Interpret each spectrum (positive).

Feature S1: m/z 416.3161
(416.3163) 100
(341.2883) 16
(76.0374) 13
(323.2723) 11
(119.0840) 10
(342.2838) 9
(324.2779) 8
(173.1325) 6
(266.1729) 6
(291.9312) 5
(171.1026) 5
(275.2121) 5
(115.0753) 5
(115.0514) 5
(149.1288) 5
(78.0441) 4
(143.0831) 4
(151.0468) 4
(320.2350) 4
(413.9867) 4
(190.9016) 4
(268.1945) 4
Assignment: Composition C26H42NO3+; not identified further. RT 10.4 min.

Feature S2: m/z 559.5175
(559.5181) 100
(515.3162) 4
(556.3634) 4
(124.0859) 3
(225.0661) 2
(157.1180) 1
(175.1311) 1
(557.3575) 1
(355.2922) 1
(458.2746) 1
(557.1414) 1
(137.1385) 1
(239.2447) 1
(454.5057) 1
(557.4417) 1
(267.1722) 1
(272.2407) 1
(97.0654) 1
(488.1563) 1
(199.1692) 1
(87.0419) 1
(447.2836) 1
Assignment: Composition C34H68N2NaO2+; not identified further. Another ion of the same compound would help confirm this. RT 10.5 min.

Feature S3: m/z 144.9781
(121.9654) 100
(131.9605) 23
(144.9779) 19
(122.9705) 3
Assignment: Likely inorganic or metal-containing ion. A better scan would help confirm this. RT 10.4 min.

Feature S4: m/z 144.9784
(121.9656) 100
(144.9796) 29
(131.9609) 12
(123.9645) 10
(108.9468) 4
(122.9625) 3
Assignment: Likely inorganic or metal-containing ion. A better scan would help confirm this. RT 10.4 min.

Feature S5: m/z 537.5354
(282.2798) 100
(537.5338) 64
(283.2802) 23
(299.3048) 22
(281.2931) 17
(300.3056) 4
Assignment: Composition C34H69N2O2+; not identified further. A better scan would help confirm this. RT 10.5 min.

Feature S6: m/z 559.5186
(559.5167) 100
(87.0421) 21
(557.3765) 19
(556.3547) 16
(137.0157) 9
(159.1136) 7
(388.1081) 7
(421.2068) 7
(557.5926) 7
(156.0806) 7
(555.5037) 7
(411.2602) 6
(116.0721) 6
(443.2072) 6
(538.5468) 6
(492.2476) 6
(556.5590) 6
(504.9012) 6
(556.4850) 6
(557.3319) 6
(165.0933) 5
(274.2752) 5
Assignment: Composition C34H68N2NaO2+; not identified further. Another ion of the same compound would help confirm this. RT 10.4 min.

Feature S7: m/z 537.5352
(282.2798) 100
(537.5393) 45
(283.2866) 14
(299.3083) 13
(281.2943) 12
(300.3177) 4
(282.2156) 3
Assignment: Composition C34H69N2O2+; not identified further. A better scan would help confirm this. RT 10.5 min.

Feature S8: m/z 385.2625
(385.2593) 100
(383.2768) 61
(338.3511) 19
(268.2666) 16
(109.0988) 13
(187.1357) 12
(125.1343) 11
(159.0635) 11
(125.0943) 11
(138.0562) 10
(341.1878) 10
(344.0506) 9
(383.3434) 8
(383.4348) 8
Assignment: Tentative composition C27H33N2+. A better scan would help confirm this. RT 10.5 min.

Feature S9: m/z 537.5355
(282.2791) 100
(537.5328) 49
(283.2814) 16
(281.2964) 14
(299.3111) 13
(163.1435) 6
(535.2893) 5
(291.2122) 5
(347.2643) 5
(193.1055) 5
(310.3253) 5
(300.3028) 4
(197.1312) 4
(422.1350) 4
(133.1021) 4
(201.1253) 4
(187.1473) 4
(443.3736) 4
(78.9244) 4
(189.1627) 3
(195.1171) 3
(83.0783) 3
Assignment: [M+H]+ of C34H68N2O2; a weak lead is N-[2-(hexadecanoylamino)ethyl]hexadecanamide, CCCCCCCCCCCCCCCC(=O)NCCNC(=O)CCCCCCCCCCCCCCC or something close to it. Likely class: Fatty Acyls. A better scan would help confirm this. RT 10.5 min.
Peaks: m/z 163.1435 C7H19N2O2+ | m/z 282.2791 C18H36NO+ | m/z 537.5328 precursor
Chance of each structure for C34H68N2O2 [M+H]+: 0.59 N-[2-(hexadecanoylamino)ethyl]hexadecanamide, CCCCCCCCCCCCCCCC(=O)NCCNC(=O)CCCCCCCCCCCCCCC | 0.41 something else

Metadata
Species: Homo sapiens
Instrument: maXis impact HD
Sample: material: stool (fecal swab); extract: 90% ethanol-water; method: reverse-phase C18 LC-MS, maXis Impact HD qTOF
Study: American Gut Phase 1 - Metabolomics
